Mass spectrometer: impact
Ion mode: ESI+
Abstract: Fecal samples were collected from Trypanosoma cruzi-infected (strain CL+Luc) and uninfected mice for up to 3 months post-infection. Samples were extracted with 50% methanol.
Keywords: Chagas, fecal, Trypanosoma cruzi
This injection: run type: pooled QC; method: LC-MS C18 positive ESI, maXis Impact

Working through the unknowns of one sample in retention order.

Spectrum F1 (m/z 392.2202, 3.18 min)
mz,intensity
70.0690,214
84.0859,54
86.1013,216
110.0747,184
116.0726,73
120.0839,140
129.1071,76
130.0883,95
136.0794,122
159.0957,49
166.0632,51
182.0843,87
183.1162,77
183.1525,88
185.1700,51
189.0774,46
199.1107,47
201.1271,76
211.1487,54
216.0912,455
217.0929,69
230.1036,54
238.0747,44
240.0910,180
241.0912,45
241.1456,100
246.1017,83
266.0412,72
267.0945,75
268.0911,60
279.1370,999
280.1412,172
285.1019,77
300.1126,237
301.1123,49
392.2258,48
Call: [M+H]+ of C20H29N3O5; a weak lead is Ile-Pro-Tyr, CCC(C)C(N)C(=O)N1CCCC1C(=O)NC(Cc1ccc(O)cc1)C(=O)O or something close to it.
Assigned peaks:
  116.0726 = C5H10NO2+
  130.0883 = C6H12NO2+
  183.1162 = C14H15+
  189.0774 = C8H13O5+
  199.1107 = C9H15N2O3+
  211.1487 = C16H19+
  230.1036 = C10H16NO5+
  238.0747 = C11H12NO5+
  241.1456 = C13H21O4+
Structure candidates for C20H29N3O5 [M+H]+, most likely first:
  0.14 Ile-Pro-Tyr, CCC(C)C(N)C(=O)N1CCCC1C(=O)NC(Cc1ccc(O)cc1)C(=O)O
  0.04 Leu-Pro-Tyr, CC(C)CC(N)C(=O)N1CCCC1C(=O)NC(Cc1ccc(O)cc1)C(=O)O
  0.82 not listed

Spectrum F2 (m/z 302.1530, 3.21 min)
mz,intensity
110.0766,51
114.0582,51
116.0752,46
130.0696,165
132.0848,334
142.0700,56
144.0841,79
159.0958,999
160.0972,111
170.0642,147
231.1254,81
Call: Ion formula probably C16H20N3O3+. This scan alone may not settle the call. Much of the strong signal is not assigned to this ion.

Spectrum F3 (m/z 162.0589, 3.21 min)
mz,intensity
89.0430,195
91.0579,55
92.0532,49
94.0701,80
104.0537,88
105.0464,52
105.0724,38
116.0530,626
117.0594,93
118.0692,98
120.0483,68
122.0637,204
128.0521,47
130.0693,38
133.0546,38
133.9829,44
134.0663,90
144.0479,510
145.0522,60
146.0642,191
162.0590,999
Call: The ion is C6H12NO2S+. This scan alone may not settle the call.
Assigned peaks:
  89.0430 = C4H9S+ (C2H3NO2 lost)
  91.0579 = C4H11S+ (C2HNO2 lost)
  92.0532 = C3H10NS+ (C3H2O2 lost)
  104.0537 = C4H10NS+ (C2H2O2 lost)
  116.0530 = C5H10NS+ (CH2O2 lost)
  118.0692 = C5H12NS+ (CO2 lost)
  120.0483 = C4H10NOS+ (C2H2O lost)
  144.0479 = C6H10NOS+ (H2O lost)
  162.0590 = C6H12NO2S+ precursor
